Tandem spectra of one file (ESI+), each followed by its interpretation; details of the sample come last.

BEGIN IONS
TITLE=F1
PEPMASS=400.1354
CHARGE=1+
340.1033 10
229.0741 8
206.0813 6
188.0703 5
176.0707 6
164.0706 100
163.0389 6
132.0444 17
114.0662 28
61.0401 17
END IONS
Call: Small ions: 114.0662 C4H8N3O+. Formula candidates: C17H18N7O5+, score 0.14; C16H22N3O9+, score 0.12. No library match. tR 1.3 min.

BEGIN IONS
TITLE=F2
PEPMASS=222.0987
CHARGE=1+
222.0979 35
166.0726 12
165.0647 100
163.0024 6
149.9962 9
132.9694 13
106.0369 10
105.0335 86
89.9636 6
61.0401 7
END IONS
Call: Tentatively Isosepiapterin, CCC(=O)C1=Nc2c([nH]c(N)nc2=O)NC1 (C9H11N5O2, [M+H]+). Likely class: Pteridines and derivatives. This scan alone may not settle the call. Estimated probability 0.60. tR 1.3 min.
Peak assignments: 222.0979 precursor; 166.0726 C6H8N5O+ (loss of C3H4O); 165.0647 C6H7N5O+•
Candidates, with the chance of each: Isosepiapterin, CCC(=O)C1=Nc2c([nH]c(N)nc2=O)NC1 as [M+H]+, p=0.60; Dihydrobiopterin, CC(O)C(O)C1=Nc2c([nH]c(N)nc2=O)NC1 as [M+H-H2O]+, p=0.07; something else, p=0.33

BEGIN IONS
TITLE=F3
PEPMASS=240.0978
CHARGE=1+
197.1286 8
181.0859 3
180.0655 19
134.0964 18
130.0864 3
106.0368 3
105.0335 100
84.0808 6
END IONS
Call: The ion is C10H14N3O4+. This scan alone may not settle the call. Estimated probability 0.93. tR 1.2 min.
Peak assignments: 180.0655 C9H10NO3+ (loss of CH4N2O); 134.0964 C9H12N+; 105.0335 C7H5O+; 84.0808 C5H10N+

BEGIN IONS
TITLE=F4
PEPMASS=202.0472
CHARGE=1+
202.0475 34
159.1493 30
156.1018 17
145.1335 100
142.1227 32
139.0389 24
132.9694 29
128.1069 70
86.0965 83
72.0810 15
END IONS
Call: Ion formula probably C9H9NNaO3+. This ion alone may not settle the call. Much of the strong signal is not assigned to this ion. tR 1.2 min.

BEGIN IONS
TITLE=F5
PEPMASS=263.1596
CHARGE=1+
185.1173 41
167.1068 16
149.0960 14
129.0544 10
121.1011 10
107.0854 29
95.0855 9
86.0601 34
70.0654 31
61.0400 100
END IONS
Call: Ion formula probably C11H23N2O5+. Estimated probability 0.50. tR 1.2 min.
Peak assignments: 185.1173 C10H17O3+ (loss of CH6N2O2); 167.1068 C10H15O2+ (loss of CH8N2O3); 149.0960 C10H13O+; 129.0544 C6H9O3+; 121.1011 C9H13+; 107.0854 C8H11+; 95.0855 C7H11+; 86.0601 C4H8NO+; 70.0654 C4H8N+

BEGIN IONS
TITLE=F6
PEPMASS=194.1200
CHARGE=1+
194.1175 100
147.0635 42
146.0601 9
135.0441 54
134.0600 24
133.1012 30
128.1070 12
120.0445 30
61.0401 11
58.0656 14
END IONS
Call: Likely formula C11H15NO2 ([M+H]+, ion C11H16NO2+). Estimated probability 0.85. tR 1.3 min.
Peak assignments: 194.1175 precursor; 146.0601 C9H8NO+ (loss of C2H8O); 135.0441 C8H7O2+ (loss of C3H9N); 134.0600 C8H8NO+ (loss of C3H8O); 133.1012 C10H13+ (loss of CH3NO2); 128.1070 C7H14NO+ (loss of C4H2O); 120.0445 C7H6NO+ (loss of C4H10O); 58.0656 C3H8N+

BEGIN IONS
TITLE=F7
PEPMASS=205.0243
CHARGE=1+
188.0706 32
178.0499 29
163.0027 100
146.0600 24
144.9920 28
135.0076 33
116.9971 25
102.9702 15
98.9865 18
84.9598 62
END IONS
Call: Reads as calcium adduct ion (CaC3H9N4O4+). Estimated probability 0.65. tR 1.2 min.

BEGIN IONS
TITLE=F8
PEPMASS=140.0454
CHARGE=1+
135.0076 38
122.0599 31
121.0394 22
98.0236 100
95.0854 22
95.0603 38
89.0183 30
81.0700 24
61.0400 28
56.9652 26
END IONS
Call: Ion formula probably C5H6N3O2+. This ion alone may not settle the call. Much of the strong signal is not assigned to this ion. tR 1.2 min.

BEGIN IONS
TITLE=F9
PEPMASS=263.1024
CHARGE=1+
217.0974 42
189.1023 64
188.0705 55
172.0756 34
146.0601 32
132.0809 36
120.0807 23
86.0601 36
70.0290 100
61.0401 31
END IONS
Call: Likely formula C13H14N2O4 ([M+H]+, ion C13H15N2O4+). This scan alone may not settle the call. Estimated probability 0.83. tR 1.3 min.
Peak assignments: 217.0974 C12H13N2O2+ (loss of CH2O2); 189.1023 C11H13N2O+ (loss of C2H2O3); 188.0705 C11H10NO2+ (loss of C2H5NO2); 172.0756 C11H10NO+ (loss of C2H5NO3); 146.0601 C9H8NO+; 132.0809 C9H10N+; 120.0807 C8H10N+; 86.0601 C4H8NO+; 70.0290 C3H4NO+
Candidates for C13H14N2O4 [M+H]+, with the chance of each: O=C(O)CC1NC(=O)C(Cc2ccccc2)NC1=O, p=0.19; 2-(3-amino-2,5-dioxopyrrolidin-1-yl)-3-phenylpropanoic acid, NC1CC(=O)N(C(Cc2ccccc2)C(=O)O)C1=O, p=0.04; 6-amino-3-benzyl-1,4-oxazocane-2,5,8-trione, NC1CC(=O)OC(=O)C(Cc2ccccc2)NC1=O, p=0.03; 5-benzyl-1-methyl-3,6-dioxopiperazine-2-carboxylic acid, CN1C(=O)C(Cc2ccccc2)NC(=O)C1C(=O)O, p=0.03; something else, p=0.71

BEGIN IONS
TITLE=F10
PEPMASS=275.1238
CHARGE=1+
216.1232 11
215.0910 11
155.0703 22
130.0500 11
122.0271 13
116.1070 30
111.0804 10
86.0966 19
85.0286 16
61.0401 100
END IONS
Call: Ion formula probably C11H19N2O6+. Estimated probability 0.63. tR 1.3 min.
Peak assignments: 216.1232 C10H18NO4+ (loss of CHNO2); 215.0910 C10H15O5+ (loss of CH4N2O); 155.0703 C8H11O3+; 130.0500 C5H8NO3+; 116.1070 C6H14NO+; 111.0804 C7H11O+; 86.0966 C5H12N+; 85.0286 C4H5O2+

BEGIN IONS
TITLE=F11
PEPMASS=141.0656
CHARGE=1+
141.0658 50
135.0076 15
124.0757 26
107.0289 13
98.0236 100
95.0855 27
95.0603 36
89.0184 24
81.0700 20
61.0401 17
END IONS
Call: Likely formula C6H8N2O2 ([M+H]+, ion C6H9N2O2+). Estimated probability 0.89. tR 1.2 min.
Peak assignments: 141.0658 precursor; 98.0236 C4H4NO2+ (loss of C2H5N); 95.0603 C5H7N2+ (loss of CH2O2)

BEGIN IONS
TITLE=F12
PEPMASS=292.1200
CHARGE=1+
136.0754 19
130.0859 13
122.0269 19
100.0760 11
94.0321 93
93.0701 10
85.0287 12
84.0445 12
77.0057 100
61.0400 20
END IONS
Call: Small ions: 136.0754 C8H10NO+, 100.0760 C5H10NO+, 93.0701 C7H9+, 85.0287 C4H5O2+, 84.0445 C4H6NO+. Often a marker: 136.0754 (tyrosine immonium); isomers are possible. Formula candidates: C12H22NO5S+, score 0.36. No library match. tR 1.1 min.

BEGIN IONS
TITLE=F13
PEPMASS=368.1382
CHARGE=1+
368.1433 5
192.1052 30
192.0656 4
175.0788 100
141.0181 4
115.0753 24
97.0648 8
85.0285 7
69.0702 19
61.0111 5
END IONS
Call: Small ions: 115.0753 C6H11O2+, 97.0648 C6H9O+, 85.0285 C4H5O2+, 69.0702 C5H9+. Formula candidates: C14H26NO8S+, score 0.10. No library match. tR 1.2 min.

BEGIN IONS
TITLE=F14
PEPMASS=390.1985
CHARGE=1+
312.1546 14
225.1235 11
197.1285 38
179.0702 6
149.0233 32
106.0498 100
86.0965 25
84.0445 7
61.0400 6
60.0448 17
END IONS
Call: Small ions: 106.0498 C3H8NO3+, 86.0965 C5H12N+, 84.0445 C4H6NO+, 60.0448 C2H6NO+. Often a marker: 86.0965 (leucine or isoleucine immonium); isomers are possible. Formula: undetermined. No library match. tR 1.1 min.

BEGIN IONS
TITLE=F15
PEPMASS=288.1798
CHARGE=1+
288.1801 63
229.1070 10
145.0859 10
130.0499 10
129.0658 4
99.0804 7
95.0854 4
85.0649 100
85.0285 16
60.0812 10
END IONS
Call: Likely formula C14H25NO5 ([M+H]+, ion C14H26NO5+). Estimated probability 0.89. tR 1.2 min.
Peak assignments: 288.1801 precursor; 229.1070 C11H17O5+ (loss of C3H9N); 145.0859 C7H13O3+; 130.0499 C5H8NO3+; 99.0804 C6H11O+; 85.0649 C5H9O+; 85.0285 C4H5O2+; 60.0812 C3H10N+
Candidates for C14H25NO5 [M+H]+, with the chance of each: C[N+](C)(C)CC(CC(=O)[O-])OC(=O)CC1CCCCO1 (in silico), p=0.09; something else, p=0.91

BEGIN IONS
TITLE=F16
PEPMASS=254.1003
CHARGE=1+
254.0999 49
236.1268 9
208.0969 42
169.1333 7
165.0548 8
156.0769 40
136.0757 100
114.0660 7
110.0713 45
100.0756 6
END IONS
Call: Ion formula probably C10H17NNaO5+. This ion alone may not settle the call. tR 1.2 min.

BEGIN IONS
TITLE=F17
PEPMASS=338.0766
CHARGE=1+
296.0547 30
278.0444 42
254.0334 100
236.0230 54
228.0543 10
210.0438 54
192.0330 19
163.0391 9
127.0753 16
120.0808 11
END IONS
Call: Small ions: 127.0753 C7H11O2+, 120.0808 C8H10N+. Formula: undetermined. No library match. tR 1.2 min.

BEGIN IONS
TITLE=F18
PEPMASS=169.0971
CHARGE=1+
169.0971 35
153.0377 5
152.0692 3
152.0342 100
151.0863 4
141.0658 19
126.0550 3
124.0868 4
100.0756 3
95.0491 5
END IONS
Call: Likely formula C8H12N2O2 ([M+H]+, ion C8H13N2O2+). Much of the strong signal is not assigned to this ion. tR 1.1 min.

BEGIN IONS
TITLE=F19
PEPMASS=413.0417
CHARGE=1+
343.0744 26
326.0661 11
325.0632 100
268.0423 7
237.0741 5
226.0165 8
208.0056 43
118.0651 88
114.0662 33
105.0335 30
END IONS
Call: Reads as iron adduct ion (FeC18H17N2O6+). Estimated probability 0.65. tR 1.3 min.

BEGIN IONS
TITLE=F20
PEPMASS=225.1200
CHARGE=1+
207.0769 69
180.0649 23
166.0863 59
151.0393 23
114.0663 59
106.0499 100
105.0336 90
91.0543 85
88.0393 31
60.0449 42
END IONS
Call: Small ions: 106.0499 C3H8NO3+, 88.0393 C3H6NO2+, 60.0449 C2H6NO+. Formula: undetermined. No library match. tR 1.3 min.

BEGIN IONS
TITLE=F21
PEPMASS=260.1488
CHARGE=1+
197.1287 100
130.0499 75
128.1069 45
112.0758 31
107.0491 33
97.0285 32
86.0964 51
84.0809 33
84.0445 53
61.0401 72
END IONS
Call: Ion formula probably C12H22NO5+. Estimated probability 0.56. tR 1.1 min.
Peak assignments: 130.0499 C5H8NO3+; 128.1069 C7H14NO+; 112.0758 C6H10NO+; 107.0491 C7H7O+; 97.0285 C5H5O2+; 86.0964 C5H12N+; 84.0809 C5H10N+; 84.0445 C4H6NO+

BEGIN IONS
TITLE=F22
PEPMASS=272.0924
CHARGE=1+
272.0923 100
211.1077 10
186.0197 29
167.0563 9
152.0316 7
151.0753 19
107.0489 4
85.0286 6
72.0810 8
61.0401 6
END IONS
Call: Likely formula C10H19NO4S ([M+Na]+, ion C10H19NNaO4S+). Likely class: Carboxylic acids and derivatives. Estimated probability 0.88. tR 1.3 min.
Peak assignments: 272.0923 precursor; 186.0197 C5H9NNaO3S+ (loss of C5H10O); 152.0316 C5H7NNaO3+; 151.0753 C9H11O2+; 107.0489 C7H7O+; 85.0286 C4H5O2+; 72.0810 C4H10N+
Candidates for C10H19NO4S [M+Na]+, with the chance of each: N-acetylfelinine*, CC(=O)NC(CSC(C)(C)CCO)C(=O)O, p=0.38; something else, p=0.62

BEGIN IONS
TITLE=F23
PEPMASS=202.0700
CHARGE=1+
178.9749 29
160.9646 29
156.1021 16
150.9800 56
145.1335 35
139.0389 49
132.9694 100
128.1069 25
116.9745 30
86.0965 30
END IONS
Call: Small ions: 139.0389 C7H7O3+. Formula: undetermined. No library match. tR 1.1 min.

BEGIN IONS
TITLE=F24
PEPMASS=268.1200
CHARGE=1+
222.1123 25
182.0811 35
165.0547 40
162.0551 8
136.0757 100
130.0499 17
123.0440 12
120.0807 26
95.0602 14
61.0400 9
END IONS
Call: Small ions: 136.0757 C8H10NO+, 120.0807 C8H10N+, 95.0602 C5H7N2+. Often a marker: 136.0757 (tyrosine immonium), 120.0807 (phenylalanine immonium); isomers are possible. Formula: undetermined. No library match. tR 1.1 min.

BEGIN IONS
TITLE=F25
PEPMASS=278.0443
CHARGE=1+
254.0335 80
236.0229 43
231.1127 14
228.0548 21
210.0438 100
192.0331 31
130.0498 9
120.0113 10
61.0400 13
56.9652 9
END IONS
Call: Small ions: 130.0498 C5H8NO3+. Formula: undetermined. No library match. tR 1.3 min.

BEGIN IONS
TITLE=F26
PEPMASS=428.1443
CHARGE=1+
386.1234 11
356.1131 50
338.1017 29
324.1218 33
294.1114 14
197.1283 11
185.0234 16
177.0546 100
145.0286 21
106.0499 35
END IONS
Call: Formula candidates: C21H22N3O7+, score 0.72. The first would be C21H21N3O7 as [M+H]+. Under C21H22N3O7+: main product ions: 386.1234 C20H20NO7+, 356.1131 C19H18NO6+, 338.1017 C19H16NO5+, 324.1218 C19H18NO4+, 294.1114 C18H16NO3+, 177.0546 C10H9O3+, 145.0286 C9H5O2+, 106.0499 C3H8NO3+. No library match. tR 1.2 min.

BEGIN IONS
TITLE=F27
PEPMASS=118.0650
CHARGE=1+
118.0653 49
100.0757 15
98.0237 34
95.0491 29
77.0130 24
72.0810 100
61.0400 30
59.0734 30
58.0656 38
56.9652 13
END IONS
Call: Ion formula probably C8H8N+. tR 1.2 min.

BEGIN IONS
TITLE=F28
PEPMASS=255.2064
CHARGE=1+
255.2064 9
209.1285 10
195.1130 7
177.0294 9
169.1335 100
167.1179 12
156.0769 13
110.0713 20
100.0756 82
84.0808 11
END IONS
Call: Ion formula probably C14H27N2O2+. Estimated probability 0.77. tR 1.1 min.
Peak assignments: 255.2064 precursor; 169.1335 C9H17N2O+ (loss of C5H10O); 167.1179 C9H15N2O+ (loss of C5H12O); 100.0756 C5H10NO+; 84.0808 C5H10N+

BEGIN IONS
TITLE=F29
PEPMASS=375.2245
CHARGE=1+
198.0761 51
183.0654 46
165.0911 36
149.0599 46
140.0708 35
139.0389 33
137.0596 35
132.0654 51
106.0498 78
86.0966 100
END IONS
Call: Small ions: 140.0708 C7H10NO2+, 139.0389 C7H7O3+, 132.0654 C5H10NO3+, 106.0498 C3H8NO3+, 86.0966 C5H12N+. Often a marker: 86.0966 (leucine or isoleucine immonium); isomers are possible. Formula: undetermined. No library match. tR 1.2 min.

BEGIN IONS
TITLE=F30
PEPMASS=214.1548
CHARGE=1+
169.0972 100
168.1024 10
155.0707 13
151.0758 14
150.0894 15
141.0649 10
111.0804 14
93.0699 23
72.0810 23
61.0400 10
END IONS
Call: Ion formula probably C10H20N3O2+. Estimated probability 0.77. tR 1.2 min.
Peak assignments: 169.0972 C8H13N2O2+ (loss of C2H7N); 168.1024 C9H14NO2+ (loss of CH6N2); 141.0649 C6H9N2O2+ (loss of C4H11N); 111.0804 C7H11O+; 93.0699 C7H9+; 72.0810 C4H10N+

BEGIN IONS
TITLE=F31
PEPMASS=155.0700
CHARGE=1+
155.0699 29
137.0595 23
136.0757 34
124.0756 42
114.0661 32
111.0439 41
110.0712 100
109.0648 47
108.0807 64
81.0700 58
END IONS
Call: Neutral losses: H2O to 137.0595, CH2O2 to 109.0648, C2H2O3 to 81.0700. Small ions: 114.0661 C4H8N3O+, 111.0439 C6H7O2+, 110.0712 C5H8N3+, 109.0648 C7H9O+, 81.0700 C6H9+. Often a marker: 110.0712 (histidine immonium); isomers are possible. Formula: undetermined. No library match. tR 1.1 min.

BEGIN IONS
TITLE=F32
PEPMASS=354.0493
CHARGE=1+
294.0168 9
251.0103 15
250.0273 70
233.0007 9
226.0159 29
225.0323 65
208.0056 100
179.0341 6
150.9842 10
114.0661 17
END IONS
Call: Small ions: 114.0661 C4H8N3O+. Formula candidates: C12H12N5O6S+, score 0.17. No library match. tR 1.3 min.

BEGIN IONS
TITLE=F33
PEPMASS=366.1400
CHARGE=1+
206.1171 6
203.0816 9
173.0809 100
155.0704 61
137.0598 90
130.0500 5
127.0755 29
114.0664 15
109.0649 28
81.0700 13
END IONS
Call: Likely formula C14H20O10 ([M+NH4]+, ion C14H24NO10+). Estimated probability 0.76. tR 1.3 min.
Peak assignments: 206.1171 C12H16NO2+; 173.0809 C8H13O4+; 155.0704 C8H11O3+; 137.0598 C8H9O2+; 127.0755 C7H11O2+; 109.0649 C7H9O+; 81.0700 C6H9+

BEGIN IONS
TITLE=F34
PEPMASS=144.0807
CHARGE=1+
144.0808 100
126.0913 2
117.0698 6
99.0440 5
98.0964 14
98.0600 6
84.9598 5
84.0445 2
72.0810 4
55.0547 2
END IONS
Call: Ion formula probably C10H10N+. This scan alone may not settle the call. tR 1.2 min.

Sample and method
Organism or sample type: Homo sapiens
Acquired on: Q Exactive
Study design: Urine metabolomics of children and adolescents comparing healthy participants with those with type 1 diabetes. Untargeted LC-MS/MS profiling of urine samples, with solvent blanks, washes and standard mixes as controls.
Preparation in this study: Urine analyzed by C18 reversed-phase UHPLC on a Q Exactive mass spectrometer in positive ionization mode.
Clinical group: healthy
Material: urine
Method: C18 RP-UHPLC positive mode, Q Exactive
Project: SEED Grants - - Urine
Keywords: GNPS, Urine, SEED Grants, Metabolomics
Accession: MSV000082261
